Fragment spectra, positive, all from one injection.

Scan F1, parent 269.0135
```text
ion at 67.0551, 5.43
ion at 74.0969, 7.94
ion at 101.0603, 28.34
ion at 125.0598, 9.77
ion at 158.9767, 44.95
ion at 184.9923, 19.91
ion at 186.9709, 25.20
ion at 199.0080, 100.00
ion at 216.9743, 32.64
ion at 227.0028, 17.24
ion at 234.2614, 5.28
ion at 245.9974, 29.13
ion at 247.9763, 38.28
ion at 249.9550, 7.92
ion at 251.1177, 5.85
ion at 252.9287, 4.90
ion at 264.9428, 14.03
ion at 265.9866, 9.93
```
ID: Precursor loses C2H2O to 227.0028. tR 230 s.

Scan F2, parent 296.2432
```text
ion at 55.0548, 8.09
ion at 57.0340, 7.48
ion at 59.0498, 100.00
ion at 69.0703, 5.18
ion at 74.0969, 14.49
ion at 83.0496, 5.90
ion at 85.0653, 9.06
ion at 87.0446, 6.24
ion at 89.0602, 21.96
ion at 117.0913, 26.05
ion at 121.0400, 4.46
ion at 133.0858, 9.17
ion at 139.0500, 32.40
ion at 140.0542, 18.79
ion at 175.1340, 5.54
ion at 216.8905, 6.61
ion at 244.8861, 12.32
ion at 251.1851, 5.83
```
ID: Tentative composition C14H34NO5+. This spectrum alone may not be enough to confirm it. tR 226 s.
Annotated peaks: 133.0858 = C6H13O3+ | 117.0913 = C6H13O2+ | 89.0602 = C4H9O2+ | 87.0446 = C4H7O2+ | 85.0653 = C5H9O+ | 83.0496 = C5H7O+ | 69.0703 = C5H9+ | 59.0498 = C3H7O+ | 57.0340 = C3H5O+ | 55.0548 = C4H7+
Structure candidates for C14H30O5 [M+NH4]+, most likely first: 1-[2-[2-[2-(2-ethoxyethoxy)ethoxy]ethoxy]ethoxy]butane, CCCCOCCOCCOCCOCCOCC 31% | none of these 69%

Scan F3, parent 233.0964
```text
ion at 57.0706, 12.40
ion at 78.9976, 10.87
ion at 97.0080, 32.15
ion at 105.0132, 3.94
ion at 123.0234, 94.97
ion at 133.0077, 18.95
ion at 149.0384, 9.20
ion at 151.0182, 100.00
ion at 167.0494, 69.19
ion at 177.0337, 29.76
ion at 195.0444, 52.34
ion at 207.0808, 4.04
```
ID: Precursor loses C4H8 to 177.0337. Candidate ion formulas, none certain: C17H13O+ (score 0.87, explains 51%). Under C17H13O+: main product ions: 207.0808 C15H11O+, 167.0494 C12H7O+. tR 239 s.

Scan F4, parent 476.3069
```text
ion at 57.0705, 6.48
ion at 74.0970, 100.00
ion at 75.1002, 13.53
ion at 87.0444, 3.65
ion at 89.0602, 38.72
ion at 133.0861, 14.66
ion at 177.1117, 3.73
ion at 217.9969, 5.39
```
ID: Tentative composition C20H46NO11+. tR 204 s.
Annotated peaks: 133.0861 = C6H13O3+ | 89.0602 = C4H9O2+ | 57.0705 = C4H9+

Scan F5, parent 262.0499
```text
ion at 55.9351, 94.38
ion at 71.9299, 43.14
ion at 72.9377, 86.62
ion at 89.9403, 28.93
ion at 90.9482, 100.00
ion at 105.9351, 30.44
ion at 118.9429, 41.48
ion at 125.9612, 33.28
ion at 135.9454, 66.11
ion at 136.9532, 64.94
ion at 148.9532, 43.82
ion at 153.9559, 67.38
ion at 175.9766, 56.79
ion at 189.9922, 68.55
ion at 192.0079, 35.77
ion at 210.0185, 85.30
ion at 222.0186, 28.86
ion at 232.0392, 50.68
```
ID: Reads as inorganic or metal-containing ion. tR 238 s.

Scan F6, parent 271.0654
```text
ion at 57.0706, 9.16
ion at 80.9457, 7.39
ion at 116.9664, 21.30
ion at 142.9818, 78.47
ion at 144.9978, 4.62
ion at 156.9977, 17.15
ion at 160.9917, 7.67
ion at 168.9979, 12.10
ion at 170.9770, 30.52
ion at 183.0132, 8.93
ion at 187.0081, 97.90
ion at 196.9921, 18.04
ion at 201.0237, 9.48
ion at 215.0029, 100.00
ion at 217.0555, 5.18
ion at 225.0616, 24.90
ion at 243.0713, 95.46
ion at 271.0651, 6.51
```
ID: Precursor loses CO to 243.0713, CH2O2 to 225.0616, C4H8 to 215.0029. Candidate ion formulas, none certain: C14H17Cl2O+ (score 0.18, explains 50%). tR 239 s.

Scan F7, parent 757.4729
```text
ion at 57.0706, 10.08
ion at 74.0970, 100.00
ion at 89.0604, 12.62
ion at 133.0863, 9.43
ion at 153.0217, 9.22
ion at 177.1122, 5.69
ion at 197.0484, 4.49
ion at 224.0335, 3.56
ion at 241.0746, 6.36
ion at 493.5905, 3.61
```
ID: Fragments with one fitting formula: 133.0863 C6H13O3+, 89.0604 C4H9O2+, 74.0970 C4H12N+. tR 221 s.

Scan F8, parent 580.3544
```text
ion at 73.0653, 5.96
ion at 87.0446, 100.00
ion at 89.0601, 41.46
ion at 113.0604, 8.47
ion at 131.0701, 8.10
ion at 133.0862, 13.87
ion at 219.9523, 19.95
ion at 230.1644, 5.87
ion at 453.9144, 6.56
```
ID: Tentative composition C24H54NO14+. tR 215 s.
Annotated peaks: 133.0862 = C6H13O3+ | 131.0701 = C6H11O3+ | 113.0604 = C6H9O2+ | 89.0601 = C4H9O2+ | 87.0446 = C4H7O2+ | 73.0653 = C4H9O+
Structure candidates for C24H50O14 [M+NH4]+, most likely first: OCCOCCOCCOCCOCCOCCOCCOCCOCCOCCOCCOCCOO 20% | OCCOCCOCCOCCOCCOCCOOCCOCCOCCOCCOCCOCCO 4% | none of these 76%

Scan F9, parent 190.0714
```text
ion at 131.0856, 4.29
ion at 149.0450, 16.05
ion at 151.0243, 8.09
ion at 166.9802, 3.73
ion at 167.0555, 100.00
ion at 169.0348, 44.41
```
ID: Reads as siloxane background ion. tR 232 s.

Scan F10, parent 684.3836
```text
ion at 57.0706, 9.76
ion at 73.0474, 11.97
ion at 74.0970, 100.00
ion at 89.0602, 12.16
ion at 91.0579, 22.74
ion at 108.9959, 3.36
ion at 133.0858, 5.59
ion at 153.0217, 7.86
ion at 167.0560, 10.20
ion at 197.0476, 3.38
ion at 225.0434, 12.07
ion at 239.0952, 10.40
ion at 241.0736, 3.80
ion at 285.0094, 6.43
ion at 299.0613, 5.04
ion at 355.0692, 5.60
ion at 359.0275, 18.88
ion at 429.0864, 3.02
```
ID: Fragments with one fitting formula: 89.0602 C4H9O2+, 74.0970 C4H12N+. tR 221 s.

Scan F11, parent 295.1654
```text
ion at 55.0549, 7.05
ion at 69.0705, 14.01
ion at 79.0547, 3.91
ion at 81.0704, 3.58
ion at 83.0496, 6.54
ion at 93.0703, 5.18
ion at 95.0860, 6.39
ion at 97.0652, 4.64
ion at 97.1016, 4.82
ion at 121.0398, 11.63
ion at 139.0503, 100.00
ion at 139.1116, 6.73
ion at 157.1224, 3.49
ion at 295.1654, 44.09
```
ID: Tentative composition C15H23N2O4+. This spectrum alone may not be enough to confirm it. tR 227 s.
Annotated peaks: 295.1654 = C15H23N2O4+ precursor | 139.1116 = C9H15O+ | 139.0503 = C6H7N2O2+ | 121.0398 = C6H5N2O+ | 97.1016 = C7H13+ | 97.0652 = C6H9O+ | 95.0860 = C7H11+ | 93.0703 = C7H9+ | 83.0496 = C5H7O+ | 69.0705 = C5H9+ | 55.0549 = C4H7+

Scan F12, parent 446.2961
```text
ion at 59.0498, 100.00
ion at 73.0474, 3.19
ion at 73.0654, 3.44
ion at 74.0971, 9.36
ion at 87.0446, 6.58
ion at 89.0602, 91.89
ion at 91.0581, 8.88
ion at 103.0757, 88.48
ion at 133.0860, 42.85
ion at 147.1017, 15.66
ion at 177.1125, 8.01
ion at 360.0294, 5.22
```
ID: Tentatively nonaethylene glycol monomethyl ether, COCCOCCOCCOCCOCCOCCOCCOCCOCCO (C19H40O10, [M+NH4]+). tR 222 s.
Annotated peaks: 177.1125 = C8H17O4+ | 147.1017 = C7H15O3+ | 133.0860 = C6H13O3+ | 103.0757 = C5H11O2+ | 89.0602 = C4H9O2+ | 87.0446 = C4H7O2+ | 59.0498 = C3H7O+
Structure candidates for C19H40O10 [M+NH4]+, most likely first: nonaethylene glycol monomethyl ether, COCCOCCOCCOCCOCCOCCOCCOCCOCCO 60% | none of these 40%

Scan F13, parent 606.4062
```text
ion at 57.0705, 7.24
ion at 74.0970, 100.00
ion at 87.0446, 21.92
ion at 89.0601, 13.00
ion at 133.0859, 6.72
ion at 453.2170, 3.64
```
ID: Fragments with one fitting formula: 89.0601 C4H9O2+, 87.0446 C4H7O2+, 74.0970 C4H12N+, 57.0705 C4H9+. tR 221 s.

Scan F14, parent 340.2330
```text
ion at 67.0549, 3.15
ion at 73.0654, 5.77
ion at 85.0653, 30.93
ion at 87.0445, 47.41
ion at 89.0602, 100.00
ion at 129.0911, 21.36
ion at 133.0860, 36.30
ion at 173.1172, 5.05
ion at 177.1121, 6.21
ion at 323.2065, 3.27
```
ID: Tentatively C=CCOCCOCCOCCOCCOCCOCCO (C15H30O7, [M+NH4]+). Likely class: Organooxygen compounds. tR 239 s.
Annotated peaks: 177.1121 = C8H17O4+ | 173.1172 = C9H17O3+ | 133.0860 = C6H13O3+ | 129.0911 = C7H13O2+ | 89.0602 = C4H9O2+ | 87.0445 = C4H7O2+ | 85.0653 = C5H9O+ | 73.0654 = C4H9O+
Structure candidates for C15H30O7 [M+NH4]+, most likely first: C=CCOCCOCCOCCOCCOCCOCCO 55% | C=C(C)OCCOCCOCCOCCOCCOCCO 4% | none of these 41%

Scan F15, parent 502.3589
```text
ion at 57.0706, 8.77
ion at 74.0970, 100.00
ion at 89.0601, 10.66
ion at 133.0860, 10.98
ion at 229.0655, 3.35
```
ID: Fragments with one fitting formula: 133.0860 C6H13O3+, 89.0601 C4H9O2+, 74.0970 C4H12N+, 57.0706 C4H9+. tR 231 s.

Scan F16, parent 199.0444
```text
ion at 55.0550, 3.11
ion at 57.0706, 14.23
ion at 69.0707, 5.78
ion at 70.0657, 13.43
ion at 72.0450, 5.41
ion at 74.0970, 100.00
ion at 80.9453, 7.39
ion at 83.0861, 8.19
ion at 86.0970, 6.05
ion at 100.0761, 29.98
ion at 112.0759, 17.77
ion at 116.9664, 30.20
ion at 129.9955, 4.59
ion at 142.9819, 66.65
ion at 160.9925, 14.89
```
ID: Precursor loses C4H8 to 142.9819. tR 201 s.

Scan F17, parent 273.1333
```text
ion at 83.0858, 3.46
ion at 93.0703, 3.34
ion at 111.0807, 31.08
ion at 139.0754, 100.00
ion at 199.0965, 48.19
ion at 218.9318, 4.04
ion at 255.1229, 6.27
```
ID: Ion C13H21O6+, likely [M+H]+ of C13H20O6; structure open. tR 237 s.
Annotated peaks: 255.1229 = C13H19O5+ loss of H2O | 199.0965 = C10H15O4+ loss of C3H6O2 | 139.0754 = C8H11O2+ | 111.0807 = C7H11O+
Structure candidates for C13H20O6 [M+H]+, most likely first: bis(oxiran-2-ylmethyl) heptanedioate, O=C(CCCCCC(=O)OCC1CO1)OCC1CO1 31% | bis(oxiran-2-ylmethyl) 2-methylhexanedioate, CC(CCCC(=O)OCC1CO1)C(=O)OCC1CO1 4% | dipropanoyl heptanedioate, CCC(=O)OC(=O)CCCCCC(=O)OC(=O)CC 4% | CCOC(=O)C1(O)CCCCCC(=O)C1OC(C)=O 3% | none of these 58%

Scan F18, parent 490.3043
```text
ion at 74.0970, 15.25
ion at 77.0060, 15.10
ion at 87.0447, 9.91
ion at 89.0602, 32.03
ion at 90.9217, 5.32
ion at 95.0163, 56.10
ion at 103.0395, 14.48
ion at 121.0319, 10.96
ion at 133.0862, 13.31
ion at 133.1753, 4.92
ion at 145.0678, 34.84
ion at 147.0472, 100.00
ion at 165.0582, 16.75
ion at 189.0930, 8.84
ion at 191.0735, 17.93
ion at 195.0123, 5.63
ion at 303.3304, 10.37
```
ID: Fragments with one fitting formula: 133.0862 C6H13O3+, 103.0395 C4H7O3+, 89.0602 C4H9O2+, 87.0447 C4H7O2+, 74.0970 C4H12N+. Commonly read as 89.0602 (polyethylene glycol unit), though other structures fit. tR 219 s.

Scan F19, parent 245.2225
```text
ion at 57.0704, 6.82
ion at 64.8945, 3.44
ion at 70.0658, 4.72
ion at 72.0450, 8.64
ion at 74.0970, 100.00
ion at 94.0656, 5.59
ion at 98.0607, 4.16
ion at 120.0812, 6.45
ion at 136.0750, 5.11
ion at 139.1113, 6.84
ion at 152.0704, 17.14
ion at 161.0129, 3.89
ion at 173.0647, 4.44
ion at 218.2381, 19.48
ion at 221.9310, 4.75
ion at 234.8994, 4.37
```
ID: Tentative composition C13H29N2O2+. This ion alone may not settle the call. tR 202 s.
Annotated peaks: 120.0812 = C8H10N+ | 98.0607 = C5H8NO+ | 94.0656 = C6H8N+ | 74.0970 = C4H12N+ | 72.0450 = C3H6NO+ | 70.0658 = C4H8N+ | 57.0704 = C4H9+

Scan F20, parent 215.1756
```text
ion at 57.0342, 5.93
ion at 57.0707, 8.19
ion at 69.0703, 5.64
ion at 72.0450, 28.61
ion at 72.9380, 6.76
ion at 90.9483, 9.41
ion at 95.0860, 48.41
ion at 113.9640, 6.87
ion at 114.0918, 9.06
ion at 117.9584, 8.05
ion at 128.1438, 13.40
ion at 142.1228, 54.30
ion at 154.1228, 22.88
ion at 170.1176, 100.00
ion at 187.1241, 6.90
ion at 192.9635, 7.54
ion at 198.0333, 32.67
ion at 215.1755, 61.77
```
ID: Tentative composition C11H23N2O2+. tR 202 s.
Annotated peaks: 215.1755 = C11H23N2O2+ precursor | 170.1176 = C9H16NO2+ loss of C2H7N | 154.1228 = C9H16NO+ loss of C2H7NO | 142.1228 = C8H16NO+ loss of C3H7NO | 128.1438 = C8H18N+ loss of C3H5NO2 | 114.0918 = C6H12NO+ | 95.0860 = C7H11+ | 72.0450 = C3H6NO+ | 69.0703 = C5H9+ | 57.0707 = C4H9+ | 57.0342 = C3H5O+

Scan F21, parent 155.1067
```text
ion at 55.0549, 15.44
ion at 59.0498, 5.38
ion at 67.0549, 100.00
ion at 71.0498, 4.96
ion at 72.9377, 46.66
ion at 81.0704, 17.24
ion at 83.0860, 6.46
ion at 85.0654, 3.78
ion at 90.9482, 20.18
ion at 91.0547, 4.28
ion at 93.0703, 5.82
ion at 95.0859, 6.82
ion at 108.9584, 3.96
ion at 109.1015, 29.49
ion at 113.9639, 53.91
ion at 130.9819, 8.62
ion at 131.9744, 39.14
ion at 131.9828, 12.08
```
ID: Ion C9H15O2+, likely [M+H]+ of C9H14O2; structure open. Much of the strong signal is not assigned to this ion. tR 205 s.

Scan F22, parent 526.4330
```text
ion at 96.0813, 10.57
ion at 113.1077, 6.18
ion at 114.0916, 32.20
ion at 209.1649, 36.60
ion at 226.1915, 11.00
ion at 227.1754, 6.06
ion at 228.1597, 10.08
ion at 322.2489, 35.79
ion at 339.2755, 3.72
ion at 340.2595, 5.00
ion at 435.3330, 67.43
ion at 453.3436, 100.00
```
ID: Fragments with one fitting formula: 114.0916 C6H12NO+, 113.1077 C6H13N2+, 96.0813 C6H10N+. tR 226 s.

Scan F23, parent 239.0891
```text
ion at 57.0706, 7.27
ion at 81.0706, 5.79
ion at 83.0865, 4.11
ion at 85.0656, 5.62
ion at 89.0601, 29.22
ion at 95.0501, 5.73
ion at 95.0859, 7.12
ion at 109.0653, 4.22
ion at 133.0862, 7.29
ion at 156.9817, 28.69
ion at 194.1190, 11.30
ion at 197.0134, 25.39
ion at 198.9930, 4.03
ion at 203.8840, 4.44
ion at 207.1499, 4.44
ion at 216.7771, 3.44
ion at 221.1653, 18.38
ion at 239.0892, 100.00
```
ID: Ion formula C10H16NaO5+; adduct and structure open. This ion alone may not settle the call. tR 229 s.

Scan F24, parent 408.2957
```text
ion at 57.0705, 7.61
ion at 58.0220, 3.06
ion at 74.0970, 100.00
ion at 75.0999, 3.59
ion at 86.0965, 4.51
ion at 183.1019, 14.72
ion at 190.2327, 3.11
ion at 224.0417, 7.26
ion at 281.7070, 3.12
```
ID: Candidate ion formulas, none certain: C20H42NO7+ (score 0.77, explains 62%). Under C20H42NO7+: main product ions: 183.1019 C10H15O3+, 57.0705 C4H9+. tR 217 s.

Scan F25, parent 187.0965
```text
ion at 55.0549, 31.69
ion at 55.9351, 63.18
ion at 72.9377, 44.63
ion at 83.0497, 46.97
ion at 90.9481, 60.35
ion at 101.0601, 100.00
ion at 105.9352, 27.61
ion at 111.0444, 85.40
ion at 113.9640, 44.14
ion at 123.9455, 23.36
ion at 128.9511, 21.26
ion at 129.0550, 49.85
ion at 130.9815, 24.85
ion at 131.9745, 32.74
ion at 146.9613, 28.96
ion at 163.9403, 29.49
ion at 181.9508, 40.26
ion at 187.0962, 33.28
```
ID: Ion formula C9H15O4+; adduct and structure open. Much of the strong signal is not assigned to this ion. tR 225 s.

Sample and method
MS platform: Q Exactive HF
Preparation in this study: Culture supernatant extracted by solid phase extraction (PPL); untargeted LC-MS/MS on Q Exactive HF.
Run details: run type: medium control; extract: solid phase extraction (PPL)
Title: Iron Oxidizing Bacteria Exo-Metabolomics
